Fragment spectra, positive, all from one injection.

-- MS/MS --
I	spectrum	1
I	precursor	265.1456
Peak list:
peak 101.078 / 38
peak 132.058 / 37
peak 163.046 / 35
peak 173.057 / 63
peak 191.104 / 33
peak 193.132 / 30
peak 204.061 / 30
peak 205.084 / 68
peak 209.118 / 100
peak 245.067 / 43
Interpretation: Tentative composition C15H21O4+. Retention 182 s.

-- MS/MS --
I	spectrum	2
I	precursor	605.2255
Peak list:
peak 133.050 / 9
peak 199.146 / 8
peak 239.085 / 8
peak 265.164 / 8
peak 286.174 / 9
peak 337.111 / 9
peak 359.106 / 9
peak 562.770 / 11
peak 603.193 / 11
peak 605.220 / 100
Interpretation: Tentative composition C28H38NaO13+. This scan alone may not settle the call. Estimated probability 0.66. Retention 158 s.
Peak assignments: 133.050 C5H9O4+; 265.164 C12H25O6+; 605.220 precursor
Chance of each structure for C28H38O13 [M+Na]+: 36% Lyoniresinol 9'-glucoside, COc1cc(C2c3c(cc(OC)c(O)c3OC)CC(CO)C2COC2OC(CO)C(O)C(O)C2O)cc(OC)c1O; 64% other

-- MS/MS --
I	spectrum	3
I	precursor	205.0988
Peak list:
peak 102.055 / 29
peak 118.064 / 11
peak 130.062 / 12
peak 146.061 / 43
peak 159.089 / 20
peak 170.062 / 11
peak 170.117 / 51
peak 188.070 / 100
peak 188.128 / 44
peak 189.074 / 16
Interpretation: Tentative composition C11H13N2O2+. This scan alone may not settle the call. Estimated probability 0.87. Retention 62 s.
Peak assignments: 102.055 C4H8NO2+; 118.064 C8H8N+; 146.061 C9H8NO+; 159.089 C10H11N2+; 188.070 C11H10NO2+
Chance of each structure for C11H12N2O2 [M+H]+: 20% Tryptophan, NC(Cc1c[nH]c2ccccc12)C(=O)O; 80% other

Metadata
Source: Homo sapiens
Mass spectrometer: maXis
Material: skin swab
Title: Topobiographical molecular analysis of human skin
